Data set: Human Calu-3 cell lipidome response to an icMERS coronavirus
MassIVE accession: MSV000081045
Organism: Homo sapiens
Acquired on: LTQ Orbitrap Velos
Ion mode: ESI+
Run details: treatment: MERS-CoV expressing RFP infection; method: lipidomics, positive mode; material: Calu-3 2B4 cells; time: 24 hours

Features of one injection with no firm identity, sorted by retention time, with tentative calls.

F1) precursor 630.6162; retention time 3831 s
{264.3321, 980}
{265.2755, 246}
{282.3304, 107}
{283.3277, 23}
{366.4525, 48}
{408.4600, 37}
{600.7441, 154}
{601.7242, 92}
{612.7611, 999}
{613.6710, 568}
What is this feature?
Ion formula C42H80NO2+; adduct and structure open. This scan alone may not settle the call. Much of the strong signal is not assigned to this ion.

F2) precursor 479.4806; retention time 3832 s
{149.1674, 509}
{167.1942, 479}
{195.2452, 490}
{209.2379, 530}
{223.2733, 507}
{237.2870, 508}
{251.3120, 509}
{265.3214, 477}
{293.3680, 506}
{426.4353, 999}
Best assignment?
Tentative composition C32H63O2+. This scan alone may not settle the call.

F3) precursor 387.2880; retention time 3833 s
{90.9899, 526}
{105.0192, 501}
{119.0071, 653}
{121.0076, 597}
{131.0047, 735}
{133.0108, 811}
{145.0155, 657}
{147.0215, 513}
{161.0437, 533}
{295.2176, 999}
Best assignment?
Tentative composition C25H39O3+. Much of the strong signal is not assigned to this ion.

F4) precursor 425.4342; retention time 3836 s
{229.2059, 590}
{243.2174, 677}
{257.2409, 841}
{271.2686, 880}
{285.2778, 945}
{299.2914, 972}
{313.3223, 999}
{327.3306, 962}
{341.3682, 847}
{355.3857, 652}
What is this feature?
Tentative composition C28H57O2+. Much of the strong signal is not assigned to this ion.

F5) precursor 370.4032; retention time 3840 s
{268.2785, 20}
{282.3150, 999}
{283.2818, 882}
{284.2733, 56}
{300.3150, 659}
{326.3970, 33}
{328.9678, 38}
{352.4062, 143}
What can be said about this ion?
Ion formula C24H52NO+; adduct and structure open. This scan alone may not settle the call. Much of the strong signal is not assigned to this ion.

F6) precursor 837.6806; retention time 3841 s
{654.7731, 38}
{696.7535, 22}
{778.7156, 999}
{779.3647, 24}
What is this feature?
Ion formula C47H95N2NaO6P+; adduct and structure open. This scan alone may not settle the call.

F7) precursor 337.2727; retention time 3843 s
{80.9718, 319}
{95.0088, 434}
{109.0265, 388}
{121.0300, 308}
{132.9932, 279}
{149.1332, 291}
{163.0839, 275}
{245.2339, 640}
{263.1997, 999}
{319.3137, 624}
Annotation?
Tentative composition C21H37O3+. Much of the strong signal is not assigned to this ion.

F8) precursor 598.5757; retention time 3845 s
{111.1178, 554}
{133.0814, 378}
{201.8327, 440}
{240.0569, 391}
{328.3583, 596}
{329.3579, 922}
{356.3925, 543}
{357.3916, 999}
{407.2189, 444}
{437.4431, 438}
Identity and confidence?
Tentative composition C37H76NO4+.

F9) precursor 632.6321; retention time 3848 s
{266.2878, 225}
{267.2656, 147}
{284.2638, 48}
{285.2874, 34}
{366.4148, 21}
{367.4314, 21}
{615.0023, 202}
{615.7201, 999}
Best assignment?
Tentative composition C42H82NO2+. Much of the strong signal is not assigned to this ion.

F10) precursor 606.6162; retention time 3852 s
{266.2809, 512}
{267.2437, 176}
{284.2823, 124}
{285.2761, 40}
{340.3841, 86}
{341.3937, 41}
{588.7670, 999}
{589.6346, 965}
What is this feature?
Ion formula C40H80NO2+; adduct and structure open. This scan alone may not settle the call. Much of the strong signal is not assigned to this ion.

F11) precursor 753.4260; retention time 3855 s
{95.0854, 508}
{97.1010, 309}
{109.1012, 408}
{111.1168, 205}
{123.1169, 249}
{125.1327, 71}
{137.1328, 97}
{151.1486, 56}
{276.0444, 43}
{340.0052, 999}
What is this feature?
Small ions: 151.1486 C11H19+, 137.1328 C10H17+, 125.1327 C9H17+, 123.1169 C9H15+, 111.1168 C8H15+, 109.1012 C8H13+, 97.1010 C7H13+, 95.0854 C7H11+.

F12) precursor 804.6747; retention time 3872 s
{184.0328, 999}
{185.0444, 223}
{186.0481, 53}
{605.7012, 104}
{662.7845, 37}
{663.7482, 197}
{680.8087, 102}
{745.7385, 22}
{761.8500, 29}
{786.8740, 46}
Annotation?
Tentative composition C46H93NO7P+. What was isolated is the M+2 isotope of that ion.

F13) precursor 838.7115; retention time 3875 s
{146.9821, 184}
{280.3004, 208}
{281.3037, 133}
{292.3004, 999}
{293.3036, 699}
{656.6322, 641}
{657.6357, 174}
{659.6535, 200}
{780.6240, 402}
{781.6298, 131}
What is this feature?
Tentatively the lipid HexCer 44:2;O2 (C50H95NO8, [M+H]+).

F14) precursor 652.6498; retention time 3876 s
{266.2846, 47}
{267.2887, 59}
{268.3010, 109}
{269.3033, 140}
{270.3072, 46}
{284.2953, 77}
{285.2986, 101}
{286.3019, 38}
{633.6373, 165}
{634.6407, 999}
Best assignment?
Ion formula C42H84NO3+; adduct and structure open. What was isolated is the M+2 isotope of that ion.

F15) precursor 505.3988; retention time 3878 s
{95.0854, 999} C7H11+
{97.1008, 442} C7H13+
{109.1012, 848} C8H13+
{111.1167, 408} C8H15+
{121.1016, 273} C9H13+
{123.1169, 716} C9H15+
{125.1332, 199} C9H17+
{137.1330, 380} C10H17+
{149.1325, 266} C11H17+
{151.1477, 291} C11H19+
Best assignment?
Tentative composition C30H53N2O4+. This scan alone may not settle the call.

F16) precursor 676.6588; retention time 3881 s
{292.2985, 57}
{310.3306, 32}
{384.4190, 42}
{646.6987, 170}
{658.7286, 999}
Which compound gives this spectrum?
Ion formula C44H86NO3+; adduct and structure open. This scan alone may not settle the call. Much of the strong signal is not assigned to this ion.

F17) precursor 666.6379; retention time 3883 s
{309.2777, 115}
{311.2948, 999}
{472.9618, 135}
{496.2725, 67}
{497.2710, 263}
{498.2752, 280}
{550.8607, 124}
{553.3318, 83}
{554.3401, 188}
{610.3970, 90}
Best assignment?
Tentative composition C42H84NO4+.

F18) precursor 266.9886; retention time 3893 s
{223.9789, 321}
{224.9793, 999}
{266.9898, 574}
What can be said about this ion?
Likely inorganic or metal-containing ion.

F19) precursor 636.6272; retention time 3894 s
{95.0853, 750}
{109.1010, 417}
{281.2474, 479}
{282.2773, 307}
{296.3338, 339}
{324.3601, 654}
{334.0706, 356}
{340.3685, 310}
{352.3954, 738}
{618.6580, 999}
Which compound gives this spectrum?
Tentative composition C41H82NO3+.

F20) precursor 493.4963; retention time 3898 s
{401.4753, 44}
{403.4869, 24}
{419.4821, 178}
{421.4865, 32}
{439.4882, 999} C30H63O+ (loss of C3H2O)
What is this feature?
Tentative composition C33H65O2+. This scan alone may not settle the call.

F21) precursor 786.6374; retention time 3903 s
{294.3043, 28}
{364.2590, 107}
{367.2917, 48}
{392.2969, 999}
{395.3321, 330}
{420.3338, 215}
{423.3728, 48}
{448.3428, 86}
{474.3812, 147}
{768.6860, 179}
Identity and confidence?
Tentative composition C45H89NO7P+. This scan alone may not settle the call.

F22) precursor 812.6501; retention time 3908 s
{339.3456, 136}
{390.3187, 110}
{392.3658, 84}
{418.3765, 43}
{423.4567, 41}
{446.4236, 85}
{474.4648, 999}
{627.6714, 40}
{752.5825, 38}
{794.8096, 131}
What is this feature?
Ion formula C47H91NO7P+; adduct and structure open. This scan alone may not settle the call.

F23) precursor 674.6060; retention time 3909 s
{95.0862, 214} C7H11+
{109.1005, 176} C8H13+
{135.1161, 236} C10H15+
{235.2851, 149}
{262.2529, 999} C18H32N+
{278.2822, 163}
{290.2847, 726} C20H36N+
{292.2994, 288} C20H38N+
{308.2964, 204} C20H38NO+
{365.3250, 179}
Which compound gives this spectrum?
Tentative composition C43H80NO4+.

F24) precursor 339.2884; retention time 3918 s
{95.0854, 107} C7H11+
{97.1010, 83} C7H13+
{109.1011, 80} C8H13+
{111.1168, 44} C8H15+
{121.1012, 101} C9H13+
{135.1169, 102} C10H15+
{149.1327, 58} C11H17+
{247.2424, 45} C18H31+ (loss of C3H8O3)
{265.2529, 59} C18H33O+ (loss of C3H6O2)
{339.2897, 999} C21H39O3+ (precursor)
What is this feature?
Ion C21H39O3+, likely [M+H-H2O]+ of C21H40O4; structure open.

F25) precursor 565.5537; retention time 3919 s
{95.0854, 300} C7H11+
{97.1011, 213} C7H13+
{99.1167, 126} C7H15+
{109.1012, 240} C8H13+
{123.1170, 173} C9H15+
{239.2374, 320} C16H31O+
{282.2794, 138}
{297.2790, 225} C19H37O2+
{310.3111, 116}
{565.5571, 999} C37H73O3+ (precursor)
Best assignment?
Tentative composition C37H73O3+. This ion alone may not settle the call.

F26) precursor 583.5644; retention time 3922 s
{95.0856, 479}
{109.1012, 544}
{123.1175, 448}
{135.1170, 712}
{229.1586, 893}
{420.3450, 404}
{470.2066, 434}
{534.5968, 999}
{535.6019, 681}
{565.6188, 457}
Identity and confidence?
Tentative composition C37H75O4+. This scan alone may not settle the call.

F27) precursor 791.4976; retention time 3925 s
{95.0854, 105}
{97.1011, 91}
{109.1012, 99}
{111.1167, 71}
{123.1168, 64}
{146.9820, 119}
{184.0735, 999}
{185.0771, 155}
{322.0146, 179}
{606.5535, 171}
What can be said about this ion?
Small ions: 123.1168 C9H15+, 111.1167 C8H15+, 109.1012 C8H13+, 97.1011 C7H13+, 95.0854 C7H11+.

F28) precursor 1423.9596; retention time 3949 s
{95.0854, 119} C7H11+
{97.1010, 50} C7H13+
{109.1011, 75} C8H13+
{121.1012, 92} C9H13+
{135.1170, 75} C10H15+
{176.9924, 117} C3H7NaO5P+
{195.0030, 83} C3H9NaO6P+
{256.9588, 224} C3H8NaO8P2+
{274.9694, 999} C3H10NaO9P2+
{575.5035, 260}
Annotation?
Tentatively the lipid CL 68:4 (C77H142O17P2, [M+Na]+).

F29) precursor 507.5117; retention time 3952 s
{95.0854, 117} C7H11+
{97.1011, 99} C7H13+
{109.1012, 90} C8H13+
{111.1168, 60} C8H15+
{123.1169, 57} C9H15+
{139.1120, 39} C9H15O+
{153.1276, 38} C10H17O+
{453.4672, 457} C30H61O2+ (loss of C4H6)
{454.4710, 83}
{507.5168, 999} C34H67O2+ (precursor)
Which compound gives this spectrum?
Tentative composition C34H67O2+.

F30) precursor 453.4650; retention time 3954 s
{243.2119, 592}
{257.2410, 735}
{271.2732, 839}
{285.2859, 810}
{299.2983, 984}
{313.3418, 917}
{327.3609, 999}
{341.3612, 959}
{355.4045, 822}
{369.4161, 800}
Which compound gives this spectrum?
Tentative composition C30H61O2+. Much of the strong signal is not assigned to this ion.

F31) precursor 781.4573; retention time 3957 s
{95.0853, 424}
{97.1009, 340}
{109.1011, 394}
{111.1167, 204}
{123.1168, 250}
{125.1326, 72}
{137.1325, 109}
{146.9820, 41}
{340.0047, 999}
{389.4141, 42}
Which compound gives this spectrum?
Small ions: 137.1325 C10H17+, 125.1326 C9H17+, 123.1168 C9H15+, 111.1167 C8H15+, 109.1011 C8H13+, 97.1009 C7H13+, 95.0853 C7H11+.

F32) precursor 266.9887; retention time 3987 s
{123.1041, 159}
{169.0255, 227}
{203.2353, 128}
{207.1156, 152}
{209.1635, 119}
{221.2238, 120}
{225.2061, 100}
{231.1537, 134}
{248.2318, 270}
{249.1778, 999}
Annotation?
Likely inorganic or metal-containing ion. This scan alone may not settle the call.

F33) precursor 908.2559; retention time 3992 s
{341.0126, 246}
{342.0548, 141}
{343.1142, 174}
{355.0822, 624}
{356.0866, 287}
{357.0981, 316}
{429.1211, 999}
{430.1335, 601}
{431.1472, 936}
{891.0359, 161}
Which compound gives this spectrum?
Likely siloxane background ion. This scan alone may not settle the call.

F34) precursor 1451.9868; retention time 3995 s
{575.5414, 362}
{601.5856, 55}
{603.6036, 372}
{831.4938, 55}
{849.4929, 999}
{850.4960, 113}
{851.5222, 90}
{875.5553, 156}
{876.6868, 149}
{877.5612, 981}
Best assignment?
Tentative composition C79H146NaO17P2+. This scan alone may not settle the call. Much of the strong signal is not assigned to this ion.
